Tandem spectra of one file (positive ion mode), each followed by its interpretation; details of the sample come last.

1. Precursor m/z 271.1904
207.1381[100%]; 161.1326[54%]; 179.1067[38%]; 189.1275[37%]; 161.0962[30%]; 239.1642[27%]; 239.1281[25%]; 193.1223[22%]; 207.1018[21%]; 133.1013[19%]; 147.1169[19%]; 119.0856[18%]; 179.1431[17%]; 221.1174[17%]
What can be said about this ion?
Likely formula C15H26O4 ([M+H]+, ion C15H27O4+). Elutes at 17.3 min.
Fragment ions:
- 119.0856 = C9H11+
- 133.1013 = C10H13+
- 147.1169 = C11H15+
- 161.1326 = C12H17+
- 179.1431 = C12H19O+ loss of C3H8O3
- 189.1275 = C13H17O+ loss of C2H10O3
- 193.1223 = C12H17O2+ loss of C3H10O2
- 207.1381 = C13H19O2+ loss of C2H8O2
- 239.1642 = C14H23O3+ loss of CH4O

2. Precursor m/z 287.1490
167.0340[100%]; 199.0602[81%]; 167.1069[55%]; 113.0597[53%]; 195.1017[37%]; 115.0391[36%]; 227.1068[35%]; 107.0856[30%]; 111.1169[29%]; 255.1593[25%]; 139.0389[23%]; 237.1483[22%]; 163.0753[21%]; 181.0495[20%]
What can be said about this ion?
Likely formula C14H22O6 ([M+H]+, ion C14H23O6+). Elutes at 17.6 min.
Fragment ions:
- 107.0856 = C8H11+
- 111.1169 = C8H15+
- 113.0597 = C6H9O2+
- 115.0391 = C5H7O3+
- 139.0389 = C7H7O3+
- 167.1069 = C10H15O2+
- 195.1017 = C11H15O3+ loss of C3H8O3
- 199.0602 = C9H11O5+ loss of C5H12O

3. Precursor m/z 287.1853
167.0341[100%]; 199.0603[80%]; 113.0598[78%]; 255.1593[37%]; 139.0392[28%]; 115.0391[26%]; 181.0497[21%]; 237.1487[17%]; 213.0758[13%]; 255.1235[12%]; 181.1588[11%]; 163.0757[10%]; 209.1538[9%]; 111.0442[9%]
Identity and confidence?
The ion is C15H27O5+. A better scan would help confirm this. Elutes at 17.5 min.

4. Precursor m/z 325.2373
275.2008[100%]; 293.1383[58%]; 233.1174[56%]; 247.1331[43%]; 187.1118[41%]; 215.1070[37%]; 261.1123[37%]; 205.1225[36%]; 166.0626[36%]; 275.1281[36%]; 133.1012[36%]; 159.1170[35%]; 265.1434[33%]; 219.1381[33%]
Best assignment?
Likely formula C19H32O4 ([M+H]+, ion C19H33O4+). Elutes at 17.2 min.
Fragment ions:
- 133.1012 = C10H13+
- 159.1170 = C12H15+
- 166.0626 = C9H10O3+•
- 275.2008 = C18H27O2+ loss of CH6O2

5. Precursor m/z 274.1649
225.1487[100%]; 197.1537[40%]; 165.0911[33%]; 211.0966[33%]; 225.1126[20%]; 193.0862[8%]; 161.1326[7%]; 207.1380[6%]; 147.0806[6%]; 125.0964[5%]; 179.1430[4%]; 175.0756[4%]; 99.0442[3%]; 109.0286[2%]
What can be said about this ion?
Tentative composition C13H24NO5+. Elutes at 17.2 min.
Fragment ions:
- 125.0964 = C8H13O+
- 147.0806 = C10H11O+
- 161.1326 = C12H17+
- 165.0911 = C10H13O2+
- 179.1430 = C12H19O+ loss of CH5NO4
- 193.0862 = C11H13O3+ loss of C2H11NO2
- 197.1537 = C12H21O2+ loss of CH3NO3
- 211.0966 = C11H15O4+ loss of C2H9NO
- 225.1126 = C12H17O4+ loss of CH7NO

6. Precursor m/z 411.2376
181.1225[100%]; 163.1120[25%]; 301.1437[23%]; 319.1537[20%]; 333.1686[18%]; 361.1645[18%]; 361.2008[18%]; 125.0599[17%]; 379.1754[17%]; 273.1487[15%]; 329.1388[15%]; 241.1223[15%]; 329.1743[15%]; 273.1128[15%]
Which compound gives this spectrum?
Likely formula C22H34O7 ([M+H]+, ion C22H35O7+). Elutes at 17.6 min.
Fragment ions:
- 125.0599 = C7H9O2+
- 163.1120 = C11H15O+
- 181.1225 = C11H17O2+
- 329.1743 = C20H25O4+ loss of C2H10O3
- 361.2008 = C21H29O5+ loss of CH6O2

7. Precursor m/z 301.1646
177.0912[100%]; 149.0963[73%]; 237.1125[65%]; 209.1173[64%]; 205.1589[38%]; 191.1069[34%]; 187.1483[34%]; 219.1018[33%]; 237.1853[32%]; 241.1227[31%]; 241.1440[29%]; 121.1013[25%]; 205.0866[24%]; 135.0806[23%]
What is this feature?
Likely formula C15H24O6 ([M+H]+, ion C15H25O6+). A better scan would help confirm this. Elutes at 17.7 min.
Fragment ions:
- 121.1013 = C9H13+
- 135.0806 = C9H11O+
- 149.0963 = C10H13O+
- 187.1483 = C14H19+
- 191.1069 = C12H15O2+
- 205.0866 = C12H13O3+ loss of C3H12O3
- 205.1589 = C14H21O+ loss of CH4O5
- 209.1173 = C12H17O3+ loss of C3H8O3
- 219.1018 = C13H15O3+ loss of C2H10O3
- 237.1125 = C13H17O4+ loss of C2H8O2
- 241.1440 = C13H21O4+ loss of C2H4O2

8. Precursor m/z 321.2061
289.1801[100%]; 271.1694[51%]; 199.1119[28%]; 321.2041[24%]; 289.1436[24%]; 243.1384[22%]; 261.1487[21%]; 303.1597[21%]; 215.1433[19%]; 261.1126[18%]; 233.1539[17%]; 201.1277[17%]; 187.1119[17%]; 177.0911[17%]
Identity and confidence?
Likely formula C19H28O4 ([M+H]+, ion C19H29O4+). Elutes at 17.2 min.
Fragment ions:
- 177.0911 = C11H13O2+
- 187.1119 = C13H15O+
- 201.1277 = C14H17O+
- 215.1433 = C15H19O+
- 233.1539 = C15H21O2+ loss of C4H8O2
- 243.1384 = C16H19O2+ loss of C3H10O2
- 261.1487 = C16H21O3+ loss of C3H8O
- 271.1694 = C18H23O2+ loss of CH6O2
- 289.1801 = C18H25O3+ loss of CH4O
- 321.2041 = precursor

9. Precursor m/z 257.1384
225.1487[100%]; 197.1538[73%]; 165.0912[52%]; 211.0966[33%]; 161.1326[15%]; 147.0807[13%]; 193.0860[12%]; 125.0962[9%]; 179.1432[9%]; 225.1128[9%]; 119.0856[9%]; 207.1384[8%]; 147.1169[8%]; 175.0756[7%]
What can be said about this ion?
Tentative composition C13H21O5+. Elutes at 17.1 min.
Fragment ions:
- 119.0856 = C9H11+
- 125.0962 = C8H13O+
- 147.0807 = C10H11O+
- 147.1169 = C11H15+
- 161.1326 = C12H17+ loss of CH4O5
- 165.0912 = C10H13O2+ loss of C3H8O3
- 175.0756 = C11H11O2+ loss of C2H10O3
- 179.1432 = C12H19O+ loss of CH2O4
- 193.0860 = C11H13O3+ loss of C2H8O2
- 211.0966 = C11H15O4+ loss of C2H6O
- 225.1128 = C12H17O4+ loss of CH4O

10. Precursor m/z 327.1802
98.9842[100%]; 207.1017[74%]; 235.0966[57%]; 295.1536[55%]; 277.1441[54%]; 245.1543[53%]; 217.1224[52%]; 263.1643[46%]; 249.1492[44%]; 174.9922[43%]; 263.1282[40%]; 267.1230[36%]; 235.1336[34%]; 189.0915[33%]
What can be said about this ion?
Tentative composition C17H27O6+. Elutes at 17.7 min.
Fragment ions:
- 207.1017 = C12H15O3+
- 217.1224 = C14H17O2+
- 235.1336 = C14H19O3+ loss of C3H8O3
- 245.1543 = C16H21O2+ loss of CH6O4
- 249.1492 = C15H21O3+ loss of C2H6O3
- 263.1282 = C15H19O4+ loss of C2H8O2
- 263.1643 = C16H23O3+ loss of CH2O2 + H2O
- 267.1230 = C14H19O5+ loss of C3H8O
- 277.1441 = C16H21O4+ loss of CH6O2
- 295.1536 = C16H23O5+ loss of CH4O

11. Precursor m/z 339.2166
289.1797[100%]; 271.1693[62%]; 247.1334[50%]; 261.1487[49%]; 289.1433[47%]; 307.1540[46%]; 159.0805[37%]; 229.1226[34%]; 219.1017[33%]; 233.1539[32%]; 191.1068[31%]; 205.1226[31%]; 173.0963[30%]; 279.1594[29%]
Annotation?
Likely formula C19H30O5 ([M+H]+, ion C19H31O5+). Elutes at 17.3 min.
Fragment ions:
- 159.0805 = C11H11O+
- 173.0963 = C12H13O+
- 191.1068 = C12H15O2+
- 205.1226 = C13H17O2+
- 233.1539 = C15H21O2+
- 261.1487 = C16H21O3+ loss of C3H10O2
- 271.1693 = C18H23O2+ loss of CH8O3
- 279.1594 = C16H23O4+ loss of C3H8O
- 289.1797 = C18H25O3+ loss of CH6O2

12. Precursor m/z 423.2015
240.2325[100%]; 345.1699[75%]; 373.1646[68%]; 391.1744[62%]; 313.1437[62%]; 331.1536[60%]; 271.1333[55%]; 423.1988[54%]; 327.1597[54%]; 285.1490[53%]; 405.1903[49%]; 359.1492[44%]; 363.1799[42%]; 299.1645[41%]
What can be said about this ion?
Neutral losses: H2O to 405.1903, CH4O to 391.1744, C2H4O2 to 363.1799. Elutes at 17.1 min.

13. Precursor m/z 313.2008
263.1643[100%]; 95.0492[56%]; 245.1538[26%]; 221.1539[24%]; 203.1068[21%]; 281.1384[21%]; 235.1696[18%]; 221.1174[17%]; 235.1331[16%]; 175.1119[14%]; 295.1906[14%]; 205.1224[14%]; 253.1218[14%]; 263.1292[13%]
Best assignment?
Likely formula C17H28O5 ([M+H]+, ion C17H29O5+). Elutes at 17.5 min.
Fragment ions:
- 95.0492 = C6H7O+
- 221.1539 = C14H21O2+ loss of C3H8O3
- 235.1331 = C14H19O3+ loss of C3H10O2
- 235.1696 = C15H23O2+ loss of C2H6O3
- 245.1538 = C16H21O2+ loss of CH8O3
- 263.1643 = C16H23O3+ loss of CH6O2
- 295.1906 = C17H27O4+ loss of H2O

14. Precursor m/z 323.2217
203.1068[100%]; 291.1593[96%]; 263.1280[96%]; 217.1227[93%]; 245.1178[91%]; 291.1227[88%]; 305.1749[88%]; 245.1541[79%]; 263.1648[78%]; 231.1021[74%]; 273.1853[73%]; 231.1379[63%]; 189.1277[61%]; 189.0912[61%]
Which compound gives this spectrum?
Tentative composition C19H31O4+. Elutes at 17.7 min.

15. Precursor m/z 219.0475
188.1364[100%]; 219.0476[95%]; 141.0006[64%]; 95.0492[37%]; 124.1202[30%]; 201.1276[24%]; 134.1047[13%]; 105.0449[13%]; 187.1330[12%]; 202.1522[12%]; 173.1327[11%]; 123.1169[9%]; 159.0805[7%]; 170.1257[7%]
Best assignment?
The ion is C12H11O2S+. Elutes at 17.2 min.

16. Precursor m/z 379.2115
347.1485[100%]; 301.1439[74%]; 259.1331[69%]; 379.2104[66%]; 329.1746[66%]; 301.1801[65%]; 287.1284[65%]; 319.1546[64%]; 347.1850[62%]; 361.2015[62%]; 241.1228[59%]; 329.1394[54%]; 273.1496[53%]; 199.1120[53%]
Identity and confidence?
Likely formula C21H30O6 ([M+H]+, ion C21H31O6+). Elutes at 17.7 min.
Fragment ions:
- 199.1120 = C14H15O+
- 259.1331 = C16H19O3+
- 273.1496 = C17H21O3+
- 301.1439 = C18H21O4+ loss of C3H10O2
- 301.1801 = C19H25O3+ loss of C2H6O3
- 319.1546 = C18H23O5+ loss of C3H8O
- 329.1746 = C20H25O4+ loss of CH6O2
- 347.1850 = C20H27O5+ loss of CH4O
- 361.2015 = C21H29O5+ loss of H2O
- 379.2104 = precursor

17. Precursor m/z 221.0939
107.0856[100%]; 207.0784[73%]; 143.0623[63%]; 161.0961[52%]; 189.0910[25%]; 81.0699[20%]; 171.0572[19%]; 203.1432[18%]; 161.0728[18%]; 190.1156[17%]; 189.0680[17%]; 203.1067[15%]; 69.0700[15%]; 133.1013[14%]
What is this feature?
Likely formula C10H17ClO3 ([M+H]+, ion C10H18ClO3+). Elutes at 17.3 min.
Fragment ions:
- 69.0700 = C5H9+
- 81.0699 = C6H9+
- 107.0856 = C8H11+
- 133.1013 = C10H13+ loss of H5ClO3
- 143.0623 = C8H12Cl+ loss of C2H6O3
- 161.0728 = C8H14ClO+ loss of C2H4O2
- 171.0572 = C9H12ClO+ loss of CH6O2
- 189.0680 = C9H14ClO2+ loss of CH4O
- 207.0784 = C9H16ClO3+ loss of CH2
Candidates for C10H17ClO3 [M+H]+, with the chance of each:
- 0.06 methyl 9-chloro-9-oxononanoate, COC(=O)CCCCCCCC(=O)Cl
- 0.05 COC(=O)CCCCCCC(=O)CCl (in silico)
- 0.89 none of these

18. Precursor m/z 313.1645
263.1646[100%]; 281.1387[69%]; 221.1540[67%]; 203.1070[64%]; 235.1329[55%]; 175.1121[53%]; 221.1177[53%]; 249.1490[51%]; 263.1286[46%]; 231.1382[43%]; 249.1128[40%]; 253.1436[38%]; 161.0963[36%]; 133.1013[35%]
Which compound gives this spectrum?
Likely formula C16H24O6 ([M+H]+, ion C16H25O6+). Elutes at 17.3 min.
Fragment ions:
- 133.1013 = C10H13+
- 161.0963 = C11H13O+
- 175.1121 = C12H15O+
- 203.1070 = C13H15O2+
- 221.1177 = C13H17O3+ loss of C3H8O3
- 221.1540 = C14H21O2+ loss of C2H4O4
- 231.1382 = C15H19O2+ loss of CH6O4
- 235.1329 = C14H19O3+ loss of C2H6O3
- 249.1128 = C14H17O4+ loss of C2H8O2
- 249.1490 = C15H21O3+ loss of CH2O2 + H2O
- 253.1436 = C14H21O4+ loss of C2H4O2
- 263.1286 = C15H19O4+ loss of CH6O2
- 281.1387 = C15H21O5+ loss of CH4O

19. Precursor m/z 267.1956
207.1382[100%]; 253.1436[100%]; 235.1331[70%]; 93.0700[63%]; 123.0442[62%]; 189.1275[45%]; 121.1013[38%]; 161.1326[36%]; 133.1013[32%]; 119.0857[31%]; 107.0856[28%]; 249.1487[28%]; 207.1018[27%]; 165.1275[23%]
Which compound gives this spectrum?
Tentative composition C16H27O3+. Elutes at 17.4 min.
Fragment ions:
- 93.0700 = C7H9+
- 107.0856 = C8H11+
- 119.0857 = C9H11+
- 121.1013 = C9H13+
- 123.0442 = C7H7O2+
- 133.1013 = C10H13+
- 161.1326 = C12H17+
- 165.1275 = C11H17O+
- 189.1275 = C13H17O+ loss of C3H10O2
- 207.1382 = C13H19O2+ loss of C3H8O
Candidates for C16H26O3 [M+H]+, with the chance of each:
- 0.14 Juvabione, COC(=O)C1=CCC(C(C)CC(=O)CC(C)C)CC1
- 0.10 COC(=O)C=C(C)CCC=C(C)CCC1OC1(C)C
- 0.03 C=C1CCC(O)C2(C)CCC(C(C)C(=O)OC)CC12
- 0.73 none of these

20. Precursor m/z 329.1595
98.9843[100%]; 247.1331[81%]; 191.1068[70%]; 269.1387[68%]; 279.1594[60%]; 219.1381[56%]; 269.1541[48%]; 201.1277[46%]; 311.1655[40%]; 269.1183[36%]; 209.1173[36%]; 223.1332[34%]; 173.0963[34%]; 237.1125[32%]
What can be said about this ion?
Tentative composition C16H25O7+. Elutes at 17.4 min.
Fragment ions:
- 173.0963 = C12H13O+
- 191.1068 = C12H15O2+
- 201.1277 = C14H17O+
- 209.1173 = C12H17O3+
- 219.1381 = C14H19O2+
- 223.1332 = C13H19O3+
- 237.1125 = C13H17O4+ loss of C3H8O3
- 247.1331 = C15H19O3+ loss of CH6O4
- 269.1387 = C14H21O5+ loss of C2H4O2

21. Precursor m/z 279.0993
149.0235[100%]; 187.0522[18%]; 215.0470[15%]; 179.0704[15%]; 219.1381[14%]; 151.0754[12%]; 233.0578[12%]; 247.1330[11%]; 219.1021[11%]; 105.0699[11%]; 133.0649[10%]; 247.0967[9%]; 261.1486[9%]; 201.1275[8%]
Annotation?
Tentative composition C13H20KO4+. This ion alone may not settle the call. Elutes at 17.3 min.

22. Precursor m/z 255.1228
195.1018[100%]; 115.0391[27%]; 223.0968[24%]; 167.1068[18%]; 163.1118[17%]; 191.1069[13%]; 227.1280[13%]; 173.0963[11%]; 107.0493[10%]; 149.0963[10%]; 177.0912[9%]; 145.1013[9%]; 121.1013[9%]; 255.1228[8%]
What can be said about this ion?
Likely formula C13H18O5 ([M+H]+, ion C13H19O5+). Elutes at 17.3 min.
Fragment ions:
- 107.0493 = C7H7O+
- 115.0391 = C5H7O3+
- 121.1013 = C9H13+
- 145.1013 = C11H13+
- 149.0963 = C10H13O+
- 163.1118 = C11H15O+ loss of C2H4O4
- 167.1068 = C10H15O2+ loss of C3H4O3
- 173.0963 = C12H13O+ loss of CH6O4
- 177.0912 = C11H13O2+ loss of C2H6O3
- 191.1069 = C12H15O2+ loss of CH2O2 + H2O
- 195.1018 = C11H15O3+ loss of C2H4O2
- 223.0968 = C12H15O4+ loss of CH4O
- 227.1280 = C12H19O4+ loss of CO
- 255.1228 = precursor

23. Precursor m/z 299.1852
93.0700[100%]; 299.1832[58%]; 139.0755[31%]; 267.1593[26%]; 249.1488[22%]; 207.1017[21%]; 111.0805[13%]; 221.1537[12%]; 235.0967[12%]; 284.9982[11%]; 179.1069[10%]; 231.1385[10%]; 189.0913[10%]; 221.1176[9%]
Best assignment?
Neutral losses: CH4O to 267.1593. Candidate ion formulas, none certain: C16H27O5+, score 0.85. If right, neutral C16H26O5, [M+H]+. If C16H27O5+: main product ions: 267.1593 C15H23O4+, 249.1488 C15H21O3+, 231.1385 C15H19O2+, 221.1537 C14H21O2+, 221.1176 C13H17O3+, 179.1069 C11H15O2+, 139.0755 C8H11O2+, 111.0805 C7H11O+, 93.0700 C7H9+. Elutes at 17.4 min.

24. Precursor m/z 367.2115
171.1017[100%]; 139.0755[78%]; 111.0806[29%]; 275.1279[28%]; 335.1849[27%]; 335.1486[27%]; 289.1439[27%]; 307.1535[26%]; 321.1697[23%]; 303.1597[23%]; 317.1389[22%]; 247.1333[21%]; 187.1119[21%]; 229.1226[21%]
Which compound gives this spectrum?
Tentative composition C20H31O6+. Elutes at 17.4 min.
Fragment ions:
- 111.0806 = C7H11O+
- 139.0755 = C8H11O2+
- 171.1017 = C9H15O3+
- 187.1119 = C13H15O+
- 247.1333 = C15H19O3+
- 289.1439 = C17H21O4+ loss of C3H10O2
- 303.1597 = C18H23O4+ loss of C2H8O2
- 307.1535 = C17H23O5+ loss of C3H8O
- 321.1697 = C18H25O5+ loss of C2H6O
- 335.1849 = C19H27O5+ loss of CH4O

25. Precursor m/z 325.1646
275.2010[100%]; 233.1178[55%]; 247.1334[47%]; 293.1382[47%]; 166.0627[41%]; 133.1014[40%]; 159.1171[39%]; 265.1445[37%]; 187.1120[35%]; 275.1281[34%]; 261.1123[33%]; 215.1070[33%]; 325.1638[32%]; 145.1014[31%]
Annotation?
Likely formula C17H24O6 ([M+H]+, ion C17H25O6+). Elutes at 17.2 min.
Fragment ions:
- 133.1014 = C10H13+
- 145.1014 = C11H13+
- 159.1171 = C12H15+
- 166.0627 = C9H10O3+•
- 187.1120 = C13H15O+
- 215.1070 = C14H15O2+
- 233.1178 = C14H17O3+ loss of C3H8O3
- 247.1334 = C15H19O3+ loss of C2H6O3
- 261.1123 = C15H17O4+ loss of C2H8O2
- 265.1445 = C15H21O4+ loss of C2H4O2
- 275.1281 = C16H19O4+ loss of CH6O2
- 293.1382 = C16H21O5+ loss of CH4O
- 325.1638 = precursor

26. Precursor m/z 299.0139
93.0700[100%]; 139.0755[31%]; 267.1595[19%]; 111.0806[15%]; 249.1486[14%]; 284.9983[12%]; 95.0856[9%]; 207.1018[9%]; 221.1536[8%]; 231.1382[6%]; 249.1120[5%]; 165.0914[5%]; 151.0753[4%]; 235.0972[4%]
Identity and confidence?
Candidate ion formulas, none certain: C10H12BrN4O2+, score 0.66. If right, neutral C10H11BrN4O2, [M+H]+. If C10H12BrN4O2+: assigned ions: 284.9983 C9H10BrN4O2+, 139.0755 C8H11O2+, 111.0806 C7H11O+, 95.0856 C7H11+, 93.0700 C7H9+. Elutes at 17.4 min.

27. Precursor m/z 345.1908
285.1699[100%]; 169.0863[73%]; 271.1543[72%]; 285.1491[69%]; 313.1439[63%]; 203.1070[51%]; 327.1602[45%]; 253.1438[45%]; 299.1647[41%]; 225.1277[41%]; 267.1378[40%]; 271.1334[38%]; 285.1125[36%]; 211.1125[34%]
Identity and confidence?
Tentative composition C17H29O7+. This ion alone may not settle the call. Elutes at 17.4 min.
Fragment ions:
- 169.0863 = C9H13O3+
- 211.1125 = C15H15O+
- 225.1277 = C16H17O+
- 253.1438 = C14H21O4+ loss of C3H8O3
- 271.1543 = C14H23O5+ loss of C3H6O2
- 285.1699 = C15H25O5+ loss of C2H4O2

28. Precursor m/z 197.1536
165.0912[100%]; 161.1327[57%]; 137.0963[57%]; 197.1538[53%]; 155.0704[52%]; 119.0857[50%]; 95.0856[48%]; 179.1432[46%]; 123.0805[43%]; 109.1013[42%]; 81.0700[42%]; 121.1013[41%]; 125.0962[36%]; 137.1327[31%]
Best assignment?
The ion is C12H21O2+. Elutes at 17.1 min.
Fragment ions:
- 81.0700 = C6H9+
- 95.0856 = C7H11+
- 109.1013 = C8H13+ loss of C4H8O2
- 119.0857 = C9H11+ loss of C3H10O2
- 121.1013 = C9H13+ loss of C3H8O2
- 123.0805 = C8H11O+ loss of C4H10O
- 125.0962 = C8H13O+ loss of C4H8O
- 137.0963 = C9H13O+ loss of C3H8O
- 137.1327 = C10H17+ loss of C2H4O2
- 161.1327 = C12H17+ loss of 2 H2O
- 179.1432 = C12H19O+ loss of H2O
- 197.1538 = precursor

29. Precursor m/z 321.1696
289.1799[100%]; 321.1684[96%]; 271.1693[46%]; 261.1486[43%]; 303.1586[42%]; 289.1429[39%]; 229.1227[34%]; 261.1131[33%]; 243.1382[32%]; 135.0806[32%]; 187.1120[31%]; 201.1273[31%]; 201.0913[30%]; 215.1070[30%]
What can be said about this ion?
The ion is C18H25O5+. Elutes at 17.5 min.
Fragment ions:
- 135.0806 = C9H11O+
- 187.1120 = C13H15O+
- 201.0913 = C13H13O2+
- 201.1273 = C14H17O+
- 215.1070 = C14H15O2+
- 229.1227 = C15H17O2+ loss of C3H8O3
- 243.1382 = C16H19O2+ loss of C2H6O3
- 261.1131 = C15H17O4+ loss of C3H8O
- 261.1486 = C16H21O3+ loss of C2H4O2
- 289.1429 = C17H21O4+ loss of CH4O
- 303.1586 = C18H23O4+ loss of H2O
- 321.1684 = precursor

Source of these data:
Source given for the study: environmental samples
Extract: PPL solid-phase extraction
Material: algae extract 45% in marine DOM
Method: laboratory 24
Dataset: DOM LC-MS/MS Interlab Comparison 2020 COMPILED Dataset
